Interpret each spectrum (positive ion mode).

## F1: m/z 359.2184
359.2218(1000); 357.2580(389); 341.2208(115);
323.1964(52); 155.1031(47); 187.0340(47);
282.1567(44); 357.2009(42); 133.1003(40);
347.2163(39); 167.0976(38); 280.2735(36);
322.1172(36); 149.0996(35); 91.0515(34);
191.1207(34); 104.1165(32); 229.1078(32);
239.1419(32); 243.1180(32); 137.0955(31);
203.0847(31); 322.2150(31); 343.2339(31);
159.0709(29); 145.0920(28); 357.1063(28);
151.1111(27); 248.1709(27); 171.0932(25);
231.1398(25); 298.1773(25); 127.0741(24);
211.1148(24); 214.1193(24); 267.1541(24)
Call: Losses from the precursor: 2 H2O to 323.1964. Small ions: 151.1111 C10H15O+, 137.0955 C9H13O+, 133.1003 C10H13+. No formula scored well. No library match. Elutes at 4.6 min.

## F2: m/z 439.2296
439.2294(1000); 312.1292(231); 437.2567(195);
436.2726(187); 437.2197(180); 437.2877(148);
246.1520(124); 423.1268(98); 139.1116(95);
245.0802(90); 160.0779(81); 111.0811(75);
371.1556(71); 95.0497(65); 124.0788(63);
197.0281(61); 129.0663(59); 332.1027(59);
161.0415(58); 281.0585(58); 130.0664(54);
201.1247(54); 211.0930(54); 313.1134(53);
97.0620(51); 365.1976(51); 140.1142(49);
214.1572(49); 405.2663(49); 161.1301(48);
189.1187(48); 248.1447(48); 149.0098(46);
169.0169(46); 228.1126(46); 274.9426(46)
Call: Tentative composition C21H36NaO8+. The call may need more than this one scan. Elutes at 4.5 min.

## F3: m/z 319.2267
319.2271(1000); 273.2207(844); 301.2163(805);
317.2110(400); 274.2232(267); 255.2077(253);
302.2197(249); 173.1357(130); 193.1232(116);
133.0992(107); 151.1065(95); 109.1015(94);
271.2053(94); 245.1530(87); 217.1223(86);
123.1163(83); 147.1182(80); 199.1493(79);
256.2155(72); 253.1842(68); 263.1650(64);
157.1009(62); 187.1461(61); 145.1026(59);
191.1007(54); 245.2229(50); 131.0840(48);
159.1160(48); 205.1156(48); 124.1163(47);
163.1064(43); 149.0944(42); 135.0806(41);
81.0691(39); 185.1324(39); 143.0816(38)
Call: The ion is C20H31O3+. A better scan would help confirm this. Elutes at 4.6 min.

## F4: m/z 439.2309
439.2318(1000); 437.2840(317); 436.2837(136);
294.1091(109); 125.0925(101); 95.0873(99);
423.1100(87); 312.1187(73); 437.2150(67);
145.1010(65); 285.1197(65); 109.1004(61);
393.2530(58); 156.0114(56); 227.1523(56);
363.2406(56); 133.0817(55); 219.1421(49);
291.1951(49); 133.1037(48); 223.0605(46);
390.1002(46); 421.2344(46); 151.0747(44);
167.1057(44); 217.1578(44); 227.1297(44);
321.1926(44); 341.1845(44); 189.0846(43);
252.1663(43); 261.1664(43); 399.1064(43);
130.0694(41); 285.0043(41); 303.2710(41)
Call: Small ions: 145.1010 C11H13+, 109.1004 C8H13+. No formula scored well. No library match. Elutes at 4.5 min.

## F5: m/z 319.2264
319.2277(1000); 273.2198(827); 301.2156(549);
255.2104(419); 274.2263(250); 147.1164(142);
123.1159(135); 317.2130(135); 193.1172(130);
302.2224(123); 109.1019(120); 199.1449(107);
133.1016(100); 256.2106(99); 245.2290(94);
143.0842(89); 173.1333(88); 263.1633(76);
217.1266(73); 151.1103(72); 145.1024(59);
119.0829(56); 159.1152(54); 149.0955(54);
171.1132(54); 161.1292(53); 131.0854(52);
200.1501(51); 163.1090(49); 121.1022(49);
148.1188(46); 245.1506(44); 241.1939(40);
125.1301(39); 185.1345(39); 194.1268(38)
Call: Losses from the precursor: H2O to 301.2156, CH2O2 to 273.2198, CH2O2 + H2O to 255.2104. Candidate ion formulas, none certain: C20H31O3+, score 0.94. Under C20H31O3+: main product ions: 301.2156 C20H29O2+, 273.2198 C19H29O+, 263.1633 C16H23O3+, 255.2104 C19H27+, 241.1939 C18H25+, 159.1152 C12H15+, 151.1103 C10H15O+, 149.0955 C10H13O+, 147.1164 C11H15+, 143.0842 C11H11+, 131.0854 C10H11+, 123.1159 C9H15+. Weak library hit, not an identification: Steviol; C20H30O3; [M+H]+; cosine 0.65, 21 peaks. Elutes at 4.6 min.

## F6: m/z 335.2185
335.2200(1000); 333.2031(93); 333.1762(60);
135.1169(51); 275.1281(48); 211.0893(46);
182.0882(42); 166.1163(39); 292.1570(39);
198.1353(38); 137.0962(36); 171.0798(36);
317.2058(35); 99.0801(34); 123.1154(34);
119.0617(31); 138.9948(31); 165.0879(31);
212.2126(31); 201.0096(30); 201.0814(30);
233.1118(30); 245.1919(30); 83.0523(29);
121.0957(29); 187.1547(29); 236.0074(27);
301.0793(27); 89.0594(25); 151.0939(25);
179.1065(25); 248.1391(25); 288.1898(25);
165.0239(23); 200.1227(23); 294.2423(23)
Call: Losses from the precursor: H2O to 317.2058. Small ions: 137.0962 C9H13O+, 135.1169 C10H15+, 99.0801 C6H11O+, 89.0594 C4H9O2+. Commonly read as 89.0594 (polyethylene glycol unit), though other structures fit. No formula scored well. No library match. Elutes at 4.5 min.

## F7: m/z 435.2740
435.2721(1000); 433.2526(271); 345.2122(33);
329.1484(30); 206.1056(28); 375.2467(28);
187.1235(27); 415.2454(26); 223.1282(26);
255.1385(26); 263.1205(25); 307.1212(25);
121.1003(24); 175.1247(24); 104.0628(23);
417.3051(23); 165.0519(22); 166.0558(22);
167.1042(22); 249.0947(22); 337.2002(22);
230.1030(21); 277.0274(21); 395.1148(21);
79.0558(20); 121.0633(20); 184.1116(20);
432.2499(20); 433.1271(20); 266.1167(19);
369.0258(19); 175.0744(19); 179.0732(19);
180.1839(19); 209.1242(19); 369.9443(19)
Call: Tentative composition C23H40NaO6+. A better scan would help confirm this. Elutes at 4.4 min.

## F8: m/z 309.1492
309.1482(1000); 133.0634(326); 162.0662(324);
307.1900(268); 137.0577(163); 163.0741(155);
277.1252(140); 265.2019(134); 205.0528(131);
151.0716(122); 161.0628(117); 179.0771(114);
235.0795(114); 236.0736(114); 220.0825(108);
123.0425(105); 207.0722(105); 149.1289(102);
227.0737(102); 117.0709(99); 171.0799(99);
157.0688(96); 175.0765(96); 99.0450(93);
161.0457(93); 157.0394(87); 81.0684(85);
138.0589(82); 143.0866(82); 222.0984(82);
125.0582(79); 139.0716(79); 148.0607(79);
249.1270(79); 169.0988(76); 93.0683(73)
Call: The ion is C20H21O3+. A better scan would help confirm this. Elutes at 4.6 min.

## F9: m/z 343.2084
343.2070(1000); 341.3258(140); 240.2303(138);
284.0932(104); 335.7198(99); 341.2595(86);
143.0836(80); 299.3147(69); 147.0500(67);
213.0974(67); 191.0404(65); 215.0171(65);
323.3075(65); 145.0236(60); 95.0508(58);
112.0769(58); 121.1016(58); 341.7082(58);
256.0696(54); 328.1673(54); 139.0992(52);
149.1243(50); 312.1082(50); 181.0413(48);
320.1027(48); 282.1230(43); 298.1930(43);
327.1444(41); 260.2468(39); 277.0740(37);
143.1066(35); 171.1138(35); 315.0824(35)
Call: Tentative composition C16H32NaO6+. This ion alone may not settle the call. Elutes at 4.7 min.

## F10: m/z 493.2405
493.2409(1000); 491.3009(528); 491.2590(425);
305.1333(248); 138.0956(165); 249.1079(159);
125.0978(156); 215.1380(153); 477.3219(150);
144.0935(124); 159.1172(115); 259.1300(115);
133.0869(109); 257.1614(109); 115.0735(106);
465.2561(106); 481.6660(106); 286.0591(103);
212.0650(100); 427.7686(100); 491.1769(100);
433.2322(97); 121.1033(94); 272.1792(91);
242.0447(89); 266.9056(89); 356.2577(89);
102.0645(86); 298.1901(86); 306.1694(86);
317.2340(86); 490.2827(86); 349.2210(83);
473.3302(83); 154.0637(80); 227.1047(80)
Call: Tentative composition C24H38NaO9+. This ion alone may not settle the call. Some main peaks are unassigned, so the spectrum may be mixed. Elutes at 4.5 min.

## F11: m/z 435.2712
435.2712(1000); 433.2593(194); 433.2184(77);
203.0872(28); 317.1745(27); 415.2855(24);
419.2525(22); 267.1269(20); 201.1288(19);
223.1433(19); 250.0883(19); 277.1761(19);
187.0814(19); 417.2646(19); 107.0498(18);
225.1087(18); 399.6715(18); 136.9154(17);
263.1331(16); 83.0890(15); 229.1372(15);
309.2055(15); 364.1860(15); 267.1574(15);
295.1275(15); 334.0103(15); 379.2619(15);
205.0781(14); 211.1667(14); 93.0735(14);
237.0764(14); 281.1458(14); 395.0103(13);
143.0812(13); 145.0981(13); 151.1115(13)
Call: Tentative composition C23H40NaO6+. A better scan would help confirm this. Elutes at 4.4 min.

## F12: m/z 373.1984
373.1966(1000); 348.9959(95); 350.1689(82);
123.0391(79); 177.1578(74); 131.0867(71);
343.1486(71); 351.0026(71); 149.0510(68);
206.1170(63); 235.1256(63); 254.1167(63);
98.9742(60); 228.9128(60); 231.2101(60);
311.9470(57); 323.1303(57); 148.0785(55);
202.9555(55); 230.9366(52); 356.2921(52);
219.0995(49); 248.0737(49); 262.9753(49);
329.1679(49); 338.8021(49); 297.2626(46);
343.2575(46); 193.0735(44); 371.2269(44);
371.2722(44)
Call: Tentative composition C20H30NaO5+. A better scan would help confirm this. Elutes at 4.5 min.

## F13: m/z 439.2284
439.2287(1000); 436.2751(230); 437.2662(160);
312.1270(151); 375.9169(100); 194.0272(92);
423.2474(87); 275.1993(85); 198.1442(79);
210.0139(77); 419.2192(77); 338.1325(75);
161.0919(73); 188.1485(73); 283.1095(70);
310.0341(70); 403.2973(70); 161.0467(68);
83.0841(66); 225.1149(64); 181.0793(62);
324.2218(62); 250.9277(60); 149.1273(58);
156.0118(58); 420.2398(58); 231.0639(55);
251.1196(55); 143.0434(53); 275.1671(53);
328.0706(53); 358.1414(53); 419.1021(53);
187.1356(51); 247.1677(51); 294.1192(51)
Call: Losses from the precursor: HF to 419.2192. Small ions: 149.1273 C6H17N2O2+. No formula scored well. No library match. Elutes at 4.5 min.

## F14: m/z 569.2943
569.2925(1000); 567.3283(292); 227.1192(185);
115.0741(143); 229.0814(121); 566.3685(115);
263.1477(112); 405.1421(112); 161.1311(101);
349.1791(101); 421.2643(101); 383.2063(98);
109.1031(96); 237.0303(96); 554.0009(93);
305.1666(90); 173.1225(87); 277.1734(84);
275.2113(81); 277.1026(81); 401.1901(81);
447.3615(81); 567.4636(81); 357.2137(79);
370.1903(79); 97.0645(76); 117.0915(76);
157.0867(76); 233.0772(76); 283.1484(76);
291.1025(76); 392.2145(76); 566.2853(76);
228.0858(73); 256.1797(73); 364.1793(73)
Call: Small ions: 161.1311 C12H17+, 97.0645 C6H9O+. No formula scored well. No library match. Elutes at 4.6 min.

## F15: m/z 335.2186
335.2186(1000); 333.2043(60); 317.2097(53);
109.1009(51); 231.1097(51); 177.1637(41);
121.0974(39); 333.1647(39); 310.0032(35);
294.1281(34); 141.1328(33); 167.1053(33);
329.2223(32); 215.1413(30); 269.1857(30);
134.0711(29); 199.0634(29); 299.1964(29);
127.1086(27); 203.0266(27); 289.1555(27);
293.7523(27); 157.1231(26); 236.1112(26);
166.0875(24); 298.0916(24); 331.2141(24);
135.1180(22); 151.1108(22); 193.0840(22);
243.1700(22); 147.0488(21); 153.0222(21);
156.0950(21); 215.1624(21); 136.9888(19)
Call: Tentative composition C18H32NaO4+. A better scan would help confirm this. Elutes at 4.5 min.

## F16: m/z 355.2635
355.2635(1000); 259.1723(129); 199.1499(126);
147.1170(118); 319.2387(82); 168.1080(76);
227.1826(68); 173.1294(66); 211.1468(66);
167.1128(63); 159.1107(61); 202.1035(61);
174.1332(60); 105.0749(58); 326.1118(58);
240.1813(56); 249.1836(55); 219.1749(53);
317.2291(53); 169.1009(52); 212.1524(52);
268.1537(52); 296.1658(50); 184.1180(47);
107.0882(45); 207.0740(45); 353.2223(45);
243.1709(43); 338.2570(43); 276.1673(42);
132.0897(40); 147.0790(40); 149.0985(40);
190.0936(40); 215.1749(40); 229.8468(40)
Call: Tentative composition C24H35O2+. This ion alone may not settle the call. Elutes at 4.5 min.
